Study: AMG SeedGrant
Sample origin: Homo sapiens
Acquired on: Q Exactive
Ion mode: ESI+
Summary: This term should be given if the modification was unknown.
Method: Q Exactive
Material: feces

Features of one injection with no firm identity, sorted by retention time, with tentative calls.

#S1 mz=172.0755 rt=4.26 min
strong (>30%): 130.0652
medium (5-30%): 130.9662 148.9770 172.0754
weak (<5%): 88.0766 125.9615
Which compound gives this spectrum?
Small ions: 130.0652 C9H8N+. No formula scored well. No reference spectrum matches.

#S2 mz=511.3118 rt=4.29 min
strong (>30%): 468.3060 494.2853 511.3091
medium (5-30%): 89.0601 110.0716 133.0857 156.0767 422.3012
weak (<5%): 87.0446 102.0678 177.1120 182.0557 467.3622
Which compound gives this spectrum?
Small ions: 156.0767 C6H10N3O2+, 133.0857 C6H13O3+, 110.0716 C5H8N3+, 89.0601 C4H9O2+. No formula scored well. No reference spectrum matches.

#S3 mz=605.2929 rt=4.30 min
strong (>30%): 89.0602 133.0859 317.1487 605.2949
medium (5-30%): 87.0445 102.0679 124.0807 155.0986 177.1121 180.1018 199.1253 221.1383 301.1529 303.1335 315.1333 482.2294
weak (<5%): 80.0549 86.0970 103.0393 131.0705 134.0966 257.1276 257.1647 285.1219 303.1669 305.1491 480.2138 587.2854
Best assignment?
Small ions: 134.0966 C9H12N+, 133.0859 C6H13O3+, 131.0705 C6H11O3+, 103.0393 C4H7O3+, 89.0602 C4H9O2+, 87.0445 C4H7O2+. No formula scored well. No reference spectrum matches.

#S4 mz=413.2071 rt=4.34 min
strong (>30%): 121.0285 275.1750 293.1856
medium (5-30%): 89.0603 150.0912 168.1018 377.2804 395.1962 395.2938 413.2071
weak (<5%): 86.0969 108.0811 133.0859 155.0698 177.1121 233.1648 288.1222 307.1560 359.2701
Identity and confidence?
Small ions: 150.0912 C9H12NO+, 89.0603 C4H9O2+. No formula scored well. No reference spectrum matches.

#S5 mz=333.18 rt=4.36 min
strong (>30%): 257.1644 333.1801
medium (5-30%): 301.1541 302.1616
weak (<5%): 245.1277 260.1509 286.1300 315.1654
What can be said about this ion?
No formula scored well. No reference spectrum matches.

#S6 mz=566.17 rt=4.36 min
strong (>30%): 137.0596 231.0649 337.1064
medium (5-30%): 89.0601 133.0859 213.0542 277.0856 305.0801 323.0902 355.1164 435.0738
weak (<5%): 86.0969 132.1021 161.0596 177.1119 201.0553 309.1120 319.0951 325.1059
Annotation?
Small ions: 133.0859 C6H13O3+, 89.0601 C4H9O2+. No formula scored well. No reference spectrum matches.

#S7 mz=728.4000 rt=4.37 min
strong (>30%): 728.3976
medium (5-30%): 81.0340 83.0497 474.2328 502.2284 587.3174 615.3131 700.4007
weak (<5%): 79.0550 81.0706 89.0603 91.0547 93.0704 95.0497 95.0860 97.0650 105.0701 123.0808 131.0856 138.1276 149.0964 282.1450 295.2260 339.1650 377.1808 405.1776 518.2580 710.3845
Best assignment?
Small ions: 149.0964 C10H13O+, 138.1276 C9H16N+, 131.0856 C10H11+, 123.0808 C8H11O+, 105.0701 C8H9+, 97.0650 C6H9O+, 95.0860 C7H11+, 95.0497 C6H7O+, 93.0704 C7H9+, 91.0547 C7H7+, 89.0603 C4H9O2+, 83.0497 C5H7O+, 81.0340 C5H5O+. No formula scored well. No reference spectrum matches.

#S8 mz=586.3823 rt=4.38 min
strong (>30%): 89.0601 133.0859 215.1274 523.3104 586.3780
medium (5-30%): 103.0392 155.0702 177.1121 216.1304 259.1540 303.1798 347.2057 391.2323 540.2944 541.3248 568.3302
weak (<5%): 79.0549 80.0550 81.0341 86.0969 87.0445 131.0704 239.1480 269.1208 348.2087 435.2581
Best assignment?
Small ions: 155.0702 C8H11O3+, 133.0859 C6H13O3+, 103.0392 C4H7O3+, 89.0601 C4H9O2+. No formula scored well. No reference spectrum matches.

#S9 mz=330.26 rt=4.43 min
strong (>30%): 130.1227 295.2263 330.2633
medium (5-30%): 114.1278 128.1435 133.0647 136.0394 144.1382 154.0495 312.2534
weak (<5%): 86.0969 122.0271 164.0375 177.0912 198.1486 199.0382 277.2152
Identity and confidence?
Small ions: 130.1227 C7H16NO+, 128.1435 C8H18N+, 114.1278 C7H16N+. No formula scored well. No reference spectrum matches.

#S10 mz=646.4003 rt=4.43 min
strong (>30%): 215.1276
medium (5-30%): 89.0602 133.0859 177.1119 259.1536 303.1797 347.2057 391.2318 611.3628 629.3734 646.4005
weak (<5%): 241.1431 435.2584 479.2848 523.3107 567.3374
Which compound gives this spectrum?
Small ions: 133.0859 C6H13O3+, 89.0602 C4H9O2+. No formula scored well. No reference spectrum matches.

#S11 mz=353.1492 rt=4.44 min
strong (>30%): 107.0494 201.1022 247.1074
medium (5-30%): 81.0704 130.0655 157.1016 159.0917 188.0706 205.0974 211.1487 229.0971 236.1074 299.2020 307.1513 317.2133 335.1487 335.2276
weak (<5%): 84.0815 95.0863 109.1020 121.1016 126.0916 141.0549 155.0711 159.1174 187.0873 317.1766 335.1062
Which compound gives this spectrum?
Small ions: 159.0917 C10H11N2+, 157.1016 C12H13+, 130.0655 C9H8N+, 107.0494 C7H7O+, 81.0704 C6H9+. No formula scored well. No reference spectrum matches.

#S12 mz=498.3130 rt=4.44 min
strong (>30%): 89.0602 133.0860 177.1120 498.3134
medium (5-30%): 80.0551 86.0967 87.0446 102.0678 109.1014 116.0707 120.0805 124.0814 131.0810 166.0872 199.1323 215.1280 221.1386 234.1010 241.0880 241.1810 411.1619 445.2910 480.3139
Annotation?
Small ions: 133.0860 C6H13O3+, 131.0810 C5H11N2O2+, 120.0805 C8H10N+, 116.0707 C5H10NO2+, 109.1014 C8H13+, 89.0602 C4H9O2+, 87.0446 C4H7O2+, 86.0967 C5H12N+. No formula scored well. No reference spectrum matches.

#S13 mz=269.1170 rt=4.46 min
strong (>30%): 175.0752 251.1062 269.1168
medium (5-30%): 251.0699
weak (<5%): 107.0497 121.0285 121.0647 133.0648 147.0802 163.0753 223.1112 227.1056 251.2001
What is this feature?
Small ions: 121.0647 C8H9O+. No formula scored well. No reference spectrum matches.

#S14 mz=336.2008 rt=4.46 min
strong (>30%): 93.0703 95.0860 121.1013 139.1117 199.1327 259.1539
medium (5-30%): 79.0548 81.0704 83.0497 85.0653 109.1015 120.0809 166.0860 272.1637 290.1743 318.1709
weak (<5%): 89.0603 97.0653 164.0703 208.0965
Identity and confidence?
Small ions: 139.1117 C9H15O+, 121.1013 C9H13+, 120.0809 C8H10N+, 109.1015 C8H13+, 95.0860 C7H11+, 93.0703 C7H9+, 85.0653 C5H9O+, 83.0497 C5H7O+, 81.0704 C6H9+, 79.0548 C6H7+. No formula scored well. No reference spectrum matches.

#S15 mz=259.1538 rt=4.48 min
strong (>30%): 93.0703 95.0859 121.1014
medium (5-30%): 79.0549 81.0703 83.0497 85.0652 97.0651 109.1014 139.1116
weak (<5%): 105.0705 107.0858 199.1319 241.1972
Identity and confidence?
Small ions: 139.1116 C9H15O+, 121.1014 C9H13+, 109.1014 C8H13+, 97.0651 C6H9O+, 95.0859 C7H11+, 93.0703 C7H9+, 85.0652 C5H9O+, 83.0497 C5H7O+, 81.0703 C6H9+, 79.0549 C6H7+. No formula scored well. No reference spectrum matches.

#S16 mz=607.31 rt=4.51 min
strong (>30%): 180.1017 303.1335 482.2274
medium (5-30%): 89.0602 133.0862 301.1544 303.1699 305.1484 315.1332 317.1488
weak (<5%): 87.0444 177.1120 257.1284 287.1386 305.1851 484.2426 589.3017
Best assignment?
Small ions: 133.0862 C6H13O3+, 89.0602 C4H9O2+. No formula scored well. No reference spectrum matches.

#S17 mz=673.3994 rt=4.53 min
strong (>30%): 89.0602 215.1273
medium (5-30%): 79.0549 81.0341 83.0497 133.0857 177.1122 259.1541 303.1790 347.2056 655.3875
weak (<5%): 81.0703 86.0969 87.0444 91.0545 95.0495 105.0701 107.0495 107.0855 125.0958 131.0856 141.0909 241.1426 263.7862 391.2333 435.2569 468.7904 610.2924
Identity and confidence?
Small ions: 133.0857 C6H13O3+, 89.0602 C4H9O2+, 83.0497 C5H7O+, 81.0341 C5H5O+, 79.0549 C6H7+. No formula scored well. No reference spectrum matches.

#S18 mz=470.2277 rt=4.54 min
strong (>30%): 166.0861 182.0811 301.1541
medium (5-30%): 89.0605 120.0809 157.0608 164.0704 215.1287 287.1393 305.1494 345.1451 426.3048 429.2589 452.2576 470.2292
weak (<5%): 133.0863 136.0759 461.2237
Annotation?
Small ions: 157.0608 C6H9N2O3+, 120.0809 C8H10N+. No formula scored well. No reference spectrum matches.

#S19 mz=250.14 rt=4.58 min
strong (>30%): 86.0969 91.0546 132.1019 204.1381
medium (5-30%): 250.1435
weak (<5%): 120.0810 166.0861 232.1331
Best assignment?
Small ions: 132.1019 C6H14NO2+, 86.0969 C5H12N+. No formula scored well. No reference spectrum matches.
